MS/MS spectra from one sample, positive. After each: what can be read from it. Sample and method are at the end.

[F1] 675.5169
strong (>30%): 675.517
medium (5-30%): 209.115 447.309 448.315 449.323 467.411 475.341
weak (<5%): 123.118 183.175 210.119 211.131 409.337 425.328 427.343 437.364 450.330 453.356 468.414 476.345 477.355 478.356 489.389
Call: Ion formula probably C39H72NaO7+. Retention time: 715 s.
Fragment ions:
- 675.517 precursor
- 477.355 C27H50NaO5+
- 475.341 C27H48NaO5+
- 467.411 C29H55O4+
- 453.356 C25H50NaO5+
- 449.323 C25H46NaO5+
- 447.309 C25H44NaO5+
- 437.364 C27H49O4+
- 427.343 C25H47O5+
- 425.328 C25H45O5+
- 211.131 C10H20NaO3+
- 209.115 C10H18NaO3+
- 183.175 C12H23O+
- 123.118 C9H15+

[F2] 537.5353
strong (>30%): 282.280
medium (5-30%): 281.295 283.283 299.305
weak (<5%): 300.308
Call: [M+H]+ of C34H68N2O2; a weak lead is N-[2-(hexadecanoylamino)ethyl]hexadecanamide, CCCCCCCCCCCCCCCC(=O)NCCNC(=O)CCCCCCCCCCCCCCC or something close to it. Class: Fatty Acyls. (p = 0.68). Retention time: 717 s.
Structure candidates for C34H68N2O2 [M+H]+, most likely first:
- N-[2-(hexadecanoylamino)ethyl]hexadecanamide, CCCCCCCCCCCCCCCC(=O)NCCNC(=O)CCCCCCCCCCCCCCC, p=0.68
- other, p=0.32
Fragment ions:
- 299.305 C18H39N2O+
- 282.280 C18H36NO+

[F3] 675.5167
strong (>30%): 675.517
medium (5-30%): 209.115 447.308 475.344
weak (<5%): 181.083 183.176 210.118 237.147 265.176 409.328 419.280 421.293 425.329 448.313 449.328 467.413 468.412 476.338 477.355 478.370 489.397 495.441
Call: Ion formula probably C39H72NaO7+. This scan alone may not settle the call. Retention time: 718 s.

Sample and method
Source given for the study: food metagenome
Mass spectrometer: maXis
Run details: material: coconut flour
Project: GFOP - subsets - Qemistree
Tags: food, global foodomics
